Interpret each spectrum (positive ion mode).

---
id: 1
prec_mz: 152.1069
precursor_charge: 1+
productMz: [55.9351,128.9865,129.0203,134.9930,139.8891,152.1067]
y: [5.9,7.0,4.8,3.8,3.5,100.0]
Ion formula probably C9H14NO+. Retention time: 17 s.

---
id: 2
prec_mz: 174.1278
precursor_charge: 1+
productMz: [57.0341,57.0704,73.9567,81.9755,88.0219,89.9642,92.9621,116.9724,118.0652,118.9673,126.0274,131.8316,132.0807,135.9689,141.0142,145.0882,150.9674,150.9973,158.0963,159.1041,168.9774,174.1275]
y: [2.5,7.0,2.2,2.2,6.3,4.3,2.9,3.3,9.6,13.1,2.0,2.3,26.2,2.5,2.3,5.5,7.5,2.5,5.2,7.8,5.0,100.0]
Precursor loses C3H6 to 132.0807, C4H8 to 118.0652. C12H16N+; most likely C12H15N as [M+H]+. No structure assigned. Retention time: 16 s.
Ranked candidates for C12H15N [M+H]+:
- 2,2,4-Trimethyl-1,2-dihydroquinoline, CC1=CC(C)(C)Nc2ccccc21 (0.29)
- none of these (0.71)

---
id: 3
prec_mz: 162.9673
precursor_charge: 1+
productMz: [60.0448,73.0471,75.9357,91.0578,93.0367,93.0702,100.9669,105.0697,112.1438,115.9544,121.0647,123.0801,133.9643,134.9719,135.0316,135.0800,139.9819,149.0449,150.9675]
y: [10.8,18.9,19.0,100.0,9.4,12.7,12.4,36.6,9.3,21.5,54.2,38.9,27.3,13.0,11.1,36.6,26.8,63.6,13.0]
Likely inorganic or metal-containing ion. A better scan would help confirm this. Retention time: 17 s.

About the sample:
Acquired on: Q Exactive HF
Preparation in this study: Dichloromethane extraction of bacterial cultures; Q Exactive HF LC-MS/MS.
Run type: pooled QC
Study: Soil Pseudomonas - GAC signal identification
